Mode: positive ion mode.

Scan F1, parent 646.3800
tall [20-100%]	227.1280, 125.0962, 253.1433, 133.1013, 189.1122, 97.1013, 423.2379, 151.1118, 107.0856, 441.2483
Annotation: Ion formula probably C32H56NO12+. This ion alone may not settle the call. Confidence 0.52. tR 5.0 min.
Fragment ions: 441.2483: C23H37O8+; 423.2379: C23H35O7+; 253.1433: C14H21O4+; 227.1280: C12H19O4+; 189.1122: C9H17O4+; 151.1118: C10H15O+; 107.0856: C8H11+; 97.1013: C7H13+

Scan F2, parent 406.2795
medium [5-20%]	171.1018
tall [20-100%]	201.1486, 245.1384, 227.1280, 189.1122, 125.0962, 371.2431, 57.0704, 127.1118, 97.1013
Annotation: Ion formula probably C20H40NO7+. tR 5.0 min.
Fragment ions: 371.2431: C20H35O6+ loss of H2O + NH3; 245.1384: C12H21O5+; 201.1486: C11H21O3+; 189.1122: C9H17O4+; 171.1018: C9H15O3+; 127.1118: C8H15O+; 97.1013: C7H13+; 57.0704: C4H9+

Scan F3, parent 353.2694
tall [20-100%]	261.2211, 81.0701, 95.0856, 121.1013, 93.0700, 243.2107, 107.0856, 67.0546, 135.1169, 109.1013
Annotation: A weak lead: MG 18:3, C21H36O4, [M+H]+. Confidence 0.57. tR 5.0 min.
Fragment ions: 261.2211: C18H29O+ loss of C3H8O3; 243.2107: C18H27+; 135.1169: C10H15+; 109.1013: C8H13+; 107.0856: C8H11+; 95.0856: C7H11+; 93.0700: C7H9+; 81.0701: C6H9+; 67.0546: C5H7+

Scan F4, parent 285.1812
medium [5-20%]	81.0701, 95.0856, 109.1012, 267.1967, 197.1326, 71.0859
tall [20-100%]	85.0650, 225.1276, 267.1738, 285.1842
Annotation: Small ions: 109.1012 C8H13+, 95.0856 C7H11+, 81.0701 C6H9+, 71.0859 C5H11+. tR 5.0 min.

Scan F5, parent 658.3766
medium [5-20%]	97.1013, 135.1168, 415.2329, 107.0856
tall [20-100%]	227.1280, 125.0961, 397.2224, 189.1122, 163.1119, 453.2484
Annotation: Small ions: 135.1168 C10H15+, 107.0856 C8H11+, 97.1013 C7H13+. Formula candidates: C33H56NO12+, score 0.14. tR 5.0 min.

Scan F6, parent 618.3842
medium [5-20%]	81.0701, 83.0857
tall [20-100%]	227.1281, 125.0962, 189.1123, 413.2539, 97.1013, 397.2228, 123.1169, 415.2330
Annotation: Ion formula probably C31H56NO11+. tR 5.0 min.
Fragment ions: 415.2330: C21H35O8+; 413.2539: C22H37O7+; 397.2228: C21H33O7+; 227.1281: C12H19O4+; 189.1123: C9H17O4+; 123.1169: C9H15+; 97.1013: C7H13+; 83.0857: C6H11+; 81.0701: C6H9+

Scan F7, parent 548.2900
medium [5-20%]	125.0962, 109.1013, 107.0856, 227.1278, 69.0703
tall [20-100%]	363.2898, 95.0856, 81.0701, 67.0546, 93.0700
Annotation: Small ions: 109.1013 C8H13+, 107.0856 C8H11+, 95.0856 C7H11+, 93.0700 C7H9+, 81.0701 C6H9+, 69.0703 C5H9+, 67.0546 C5H7+. Formula candidates: C26H46NO9S+, score 0.20. tR 5.0 min.

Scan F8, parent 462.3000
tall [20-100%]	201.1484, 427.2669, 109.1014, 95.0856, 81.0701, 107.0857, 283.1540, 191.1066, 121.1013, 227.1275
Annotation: Small ions: 109.1014 C8H13+, 107.0857 C8H11+, 95.0856 C7H11+, 81.0701 C6H9+. tR 5.1 min.

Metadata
Organism or sample type: Homo sapiens
Mass spectrometer: Q Exactive
Study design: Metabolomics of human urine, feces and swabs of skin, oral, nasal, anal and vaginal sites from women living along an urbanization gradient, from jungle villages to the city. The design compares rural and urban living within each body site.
Clinical group: healthy
Material: oral cavity
Extract: ethanol-water (9:1)
Method: C18 positive ESI, Q Exactive
Study: Amerindians UrbanizationGradient
Accession: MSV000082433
